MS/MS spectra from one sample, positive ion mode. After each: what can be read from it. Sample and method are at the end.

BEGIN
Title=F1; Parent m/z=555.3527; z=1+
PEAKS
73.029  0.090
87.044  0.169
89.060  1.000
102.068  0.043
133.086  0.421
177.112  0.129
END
Tentative composition C30H51O9+. Retention 193 s.
Assigned peaks: 73.029 C3H5O2+; 87.044 C4H7O2+; 89.060 C4H9O2+; 133.086 C6H13O3+; 177.112 C8H17O4+

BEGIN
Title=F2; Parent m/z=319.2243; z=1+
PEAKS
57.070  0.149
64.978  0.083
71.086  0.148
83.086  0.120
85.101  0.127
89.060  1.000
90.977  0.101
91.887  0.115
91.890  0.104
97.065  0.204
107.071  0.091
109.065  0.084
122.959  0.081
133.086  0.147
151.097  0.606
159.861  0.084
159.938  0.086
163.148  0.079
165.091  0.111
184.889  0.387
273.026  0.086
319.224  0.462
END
Likely formula C18H32O3 ([M+Na]+, ion C18H32NaO3+). Another ion of the same compound would help confirm this. Retention 360 s.
Assigned peaks: 57.070 C4H9+; 71.086 C5H11+; 83.086 C6H11+; 85.101 C6H13+; 97.065 C6H9O+; 107.071 C4H11O3+; 109.065 C7H9O+; 163.148 C12H19+; 165.091 C10H13O2+; 319.224 C18H32NaO3+ (precursor)

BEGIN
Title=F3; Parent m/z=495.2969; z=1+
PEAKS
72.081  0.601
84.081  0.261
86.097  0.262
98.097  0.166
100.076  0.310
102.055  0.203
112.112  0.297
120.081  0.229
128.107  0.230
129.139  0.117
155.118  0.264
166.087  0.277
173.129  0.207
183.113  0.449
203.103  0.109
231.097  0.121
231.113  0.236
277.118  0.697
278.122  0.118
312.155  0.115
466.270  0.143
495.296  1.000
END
Likely formula C28H38N4O4 ([M+H]+, ion C28H39N4O4+). A better scan would help confirm this. Retention 142 s.
Chance of each structure for C28H38N4O4 [M+H]+: 0.14 O=C1CC2NCCCNCCCCN(CCCN1)C(=O)CCc1ccc(O)c(c1)Oc1ccc2cc1 (in silico); 0.86 something else
Assigned peaks: 72.081 C4H10N+; 84.081 C5H10N+; 86.097 C5H12N+; 98.097 C6H12N+; 100.076 C5H10NO+; 102.055 C4H8NO2+; 112.112 C7H14N+; 120.081 C8H10N+; 128.107 C7H14NO+; 129.139 C7H17N2+; 155.118 C8H15N2O+; 166.087 C9H12NO2+; 173.129 C8H17N2O2+; 183.113 C9H15N2O2+; 203.103 C8H15N2O4+; 231.113 C13H15N2O2+; 277.118 C14H17N2O4+; 466.270 C27H36N3O4+ (CH3N lost); 495.296 C28H39N4O4+ (precursor)

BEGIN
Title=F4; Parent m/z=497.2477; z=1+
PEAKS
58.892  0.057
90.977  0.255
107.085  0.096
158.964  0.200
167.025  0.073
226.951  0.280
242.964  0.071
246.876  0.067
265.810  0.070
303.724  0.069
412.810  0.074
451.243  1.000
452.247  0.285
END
Neutral losses: CH2O2 to 451.243. By mass alone: 107.085 C8H11+. Retention 243 s.

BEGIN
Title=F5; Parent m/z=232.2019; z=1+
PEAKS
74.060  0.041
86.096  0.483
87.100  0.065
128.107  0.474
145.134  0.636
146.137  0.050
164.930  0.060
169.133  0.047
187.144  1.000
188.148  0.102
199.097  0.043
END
Likely formula C11H22N2O2 ([M+NH4]+, ion C11H26N3O2+). Retention 46 s.
Assigned peaks: 74.060 C3H8NO+; 86.096 C5H12N+; 128.107 C7H14NO+; 145.134 C7H17N2O+ (C4H9NO lost); 169.133 C9H17N2O+ (C2H9NO lost); 187.144 C9H19N2O2+ (C2H7N lost)

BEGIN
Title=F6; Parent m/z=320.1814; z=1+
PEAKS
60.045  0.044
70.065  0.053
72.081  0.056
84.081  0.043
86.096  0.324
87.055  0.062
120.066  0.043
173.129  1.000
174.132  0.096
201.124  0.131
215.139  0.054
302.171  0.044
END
Likely formula C13H25N3O6 ([M+H]+, ion C13H26N3O6+). Retention 33 s.
Chance of each structure for C13H25N3O6 [M+H]+: 0.30 Ser-Ile-Thr, CCC(C)C(NC(=O)C(N)CO)C(=O)NC(C(=O)O)C(C)O; 0.07 Ser-Leu-Thr, CC(C)CC(NC(=O)C(N)CO)C(=O)NC(C(=O)O)C(C)O; 0.63 something else
Assigned peaks: 60.045 C2H6NO+; 70.065 C4H8N+; 72.081 C4H10N+; 84.081 C5H10N+; 86.096 C5H12N+; 87.055 C3H7N2O+; 120.066 C4H10NO3+; 173.129 C8H17N2O2+; 201.124 C9H17N2O3+; 215.139 C10H19N2O3+; 302.171 C13H24N3O5+ (H2O lost)

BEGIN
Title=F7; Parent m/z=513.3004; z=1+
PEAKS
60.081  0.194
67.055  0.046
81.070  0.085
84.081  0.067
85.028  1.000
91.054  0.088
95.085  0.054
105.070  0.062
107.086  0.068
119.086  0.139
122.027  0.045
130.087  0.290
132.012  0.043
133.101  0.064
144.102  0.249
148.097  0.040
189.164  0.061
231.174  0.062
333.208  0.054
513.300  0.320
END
By mass alone: 144.102 C7H14NO2+, 133.101 C10H13+, 130.087 C6H12NO2+, 119.086 C9H11+, 107.086 C8H11+, 105.070 C8H9+, 95.085 C7H11+, 91.054 C7H7+, 85.028 C4H5O2+, 84.081 C5H10N+, 81.070 C6H9+, 60.081 C3H10N+. Tentative formulas, best first: C26H45N2O6S+ (96% of fragment height). Retention 225 s.

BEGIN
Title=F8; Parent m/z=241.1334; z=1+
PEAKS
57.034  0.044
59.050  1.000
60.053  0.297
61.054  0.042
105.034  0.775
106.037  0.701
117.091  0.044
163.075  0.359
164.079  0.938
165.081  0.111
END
Tentative composition C15H17N2O+. Another ion of the same compound would help confirm this. Much of the strong signal is not assigned to this ion. Retention 237 s.

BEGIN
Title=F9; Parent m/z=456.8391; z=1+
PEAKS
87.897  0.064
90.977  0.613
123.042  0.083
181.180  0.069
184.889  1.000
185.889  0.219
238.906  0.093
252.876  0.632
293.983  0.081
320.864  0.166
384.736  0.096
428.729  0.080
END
Likely inorganic or metal-containing ion. Retention 498 s.

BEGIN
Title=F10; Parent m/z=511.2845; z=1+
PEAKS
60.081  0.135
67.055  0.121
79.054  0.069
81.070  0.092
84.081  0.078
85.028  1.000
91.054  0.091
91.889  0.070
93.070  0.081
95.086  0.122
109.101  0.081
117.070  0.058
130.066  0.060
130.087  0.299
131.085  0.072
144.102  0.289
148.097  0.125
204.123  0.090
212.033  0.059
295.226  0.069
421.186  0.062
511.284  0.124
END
By mass alone: 148.097 C6H14NO3+, 144.102 C7H14NO2+, 131.085 C10H11+, 130.087 C6H12NO2+, 130.066 C9H8N+, 117.070 C9H9+, 109.101 C8H13+, 95.086 C7H11+, 93.070 C7H9+, 91.054 C7H7+, 85.028 C4H5O2+, 84.081 C5H10N+, 81.070 C6H9+, 79.054 C6H7+, 67.055 C5H7+, 60.081 C3H10N+. Tentative formulas, best first: C26H43N2O6S+ (89% of fragment height). Retention 214 s.

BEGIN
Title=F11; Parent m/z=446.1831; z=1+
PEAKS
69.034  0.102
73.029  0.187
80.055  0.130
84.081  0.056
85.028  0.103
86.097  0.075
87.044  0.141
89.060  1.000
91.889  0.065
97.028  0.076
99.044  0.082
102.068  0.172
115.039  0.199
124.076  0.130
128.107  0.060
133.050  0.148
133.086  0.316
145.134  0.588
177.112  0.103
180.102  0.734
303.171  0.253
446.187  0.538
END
By mass alone: 145.134 C7H17N2O+, 133.086 C6H13O3+, 133.050 C5H9O4+, 128.107 C7H14NO+, 124.076 C7H10NO+, 115.039 C5H7O3+, 99.044 C5H7O2+, 97.028 C5H5O2+, 89.060 C4H9O2+, 87.044 C4H7O2+, 86.097 C5H12N+, 85.028 C4H5O2+, 84.081 C5H10N+, 73.029 C3H5O2+, 69.034 C4H5O+. Retention 181 s.

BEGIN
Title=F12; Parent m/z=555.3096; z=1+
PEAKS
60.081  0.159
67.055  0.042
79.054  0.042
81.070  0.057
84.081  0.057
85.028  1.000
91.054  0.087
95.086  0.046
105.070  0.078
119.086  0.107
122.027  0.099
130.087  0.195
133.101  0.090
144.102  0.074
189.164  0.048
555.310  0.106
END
Tentative formulas, best first: C28H47N2O7S+ (97% of fragment height). If C28H47N2O7S+: assigned ions: 189.164 C14H21+, 144.102 C7H14NO2+, 133.101 C10H13+, 130.087 C6H12NO2+, 122.027 C3H8NO2S+, 119.086 C9H11+, 105.070 C8H9+, 95.086 C7H11+, 91.054 C7H7+, 85.028 C4H5O2+, 84.081 C5H10N+, 81.070 C6H9+, 79.054 C6H7+, 67.055 C5H7+, 60.081 C3H10N+. Retention 252 s.

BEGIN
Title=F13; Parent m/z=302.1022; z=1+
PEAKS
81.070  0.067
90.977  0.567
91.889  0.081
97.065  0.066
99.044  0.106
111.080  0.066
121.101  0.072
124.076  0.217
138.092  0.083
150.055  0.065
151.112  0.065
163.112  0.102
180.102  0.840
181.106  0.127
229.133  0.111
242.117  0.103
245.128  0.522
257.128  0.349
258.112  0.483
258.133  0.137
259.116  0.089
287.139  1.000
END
Composition C16H16NO5+; not identified further. A better scan would help confirm this. Much of the strong signal is not assigned to this ion. Retention 187 s.

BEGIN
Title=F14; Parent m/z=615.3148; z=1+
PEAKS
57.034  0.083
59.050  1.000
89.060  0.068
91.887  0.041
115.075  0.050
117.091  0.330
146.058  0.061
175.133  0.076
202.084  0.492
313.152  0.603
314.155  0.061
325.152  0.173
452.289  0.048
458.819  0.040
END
Tentatively Urobilinogen, CCC1=C(C)C(Cc2[nH]c(Cc3[nH]c(CC4NC(=O)C(C)=C4CC)c(C)c3CCC(=O)O)c(CCC(=O)O)c2C)NC1=O (C33H44N4O6, [M+Na]+). A better scan would help confirm this. Retention 270 s.
Chance of each structure for C33H44N4O6 [M+Na]+: 0.69 Urobilinogen, CCC1=C(C)C(Cc2[nH]c(Cc3[nH]c(CC4NC(=O)C(C)=C4CC)c(C)c3CCC(=O)O)c(CCC(=O)O)c2C)NC1=O; 0.07 CCC1=C(C)C(Cc2[nH]c(Cc3[nH]c(CC4NC(=O)C(CC)=C4C)c(C)c3CCC(=O)O)c(CCC(=O)O)c2C)NC1=O; 0.24 something else
Assigned peaks: 57.034 C3H5O+; 59.050 C3H7O+; 115.075 C6H11O2+; 117.091 C6H13O2+; 146.058 C7H9NNaO+; 175.133 C9H19O3+; 202.084 C10H13NNaO2+; 313.152 C16H22N2NaO3+; 452.289 C25H39N3NaO3+

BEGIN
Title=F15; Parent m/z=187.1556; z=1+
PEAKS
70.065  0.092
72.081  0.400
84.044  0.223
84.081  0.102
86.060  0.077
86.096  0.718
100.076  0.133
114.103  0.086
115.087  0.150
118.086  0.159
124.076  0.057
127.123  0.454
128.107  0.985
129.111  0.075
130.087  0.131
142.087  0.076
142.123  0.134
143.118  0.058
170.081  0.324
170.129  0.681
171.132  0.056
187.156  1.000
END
Tentatively C3:0 Agmatine, CCC(=O)NCCCCNC(=N)N or a related isomer (C8H18N4O, [M+H]+). Retention 23 s.
Chance of each structure for C8H18N4O [M+H]+: 0.34 C3:0 Agmatine, CCC(=O)NCCCCNC(=N)N; 0.66 something else
Assigned peaks: 70.065 C4H8N+; 72.081 C4H10N+; 84.044 C4H6NO+; 84.081 C5H10N+; 86.060 C4H8NO+; 86.096 C5H12N+; 100.076 C5H10NO+ (C3H9N3 lost); 114.103 C5H12N3+ (C3H7NO lost); 115.087 C5H11N2O+ (C3H8N2 lost); 127.123 C7H15N2+ (CH4N2O lost); 128.107 C7H14NO+ (CH5N3 lost); 143.118 C7H15N2O+ (CH4N2 lost); 170.129 C8H16N3O+ (NH3 lost); 187.156 C8H19N4O+ (precursor)

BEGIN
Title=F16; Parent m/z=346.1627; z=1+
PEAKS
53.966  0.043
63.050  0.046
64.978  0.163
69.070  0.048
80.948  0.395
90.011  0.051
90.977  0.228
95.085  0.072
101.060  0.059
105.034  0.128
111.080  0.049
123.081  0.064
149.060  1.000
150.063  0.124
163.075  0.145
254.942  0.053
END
By mass alone: 123.081 C8H11O+, 101.060 C5H9O2+, 95.085 C7H11+. Retention 304 s.

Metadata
Organism: Homo sapiens
MS platform: Q Exactive
Study design: Stool metabolomics of people with schizophrenia in an aging study, measured by untargeted LC-MS in positive mode across two plates.
Sample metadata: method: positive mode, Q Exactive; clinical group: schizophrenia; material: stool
Data set: Schizophrenia and aging study
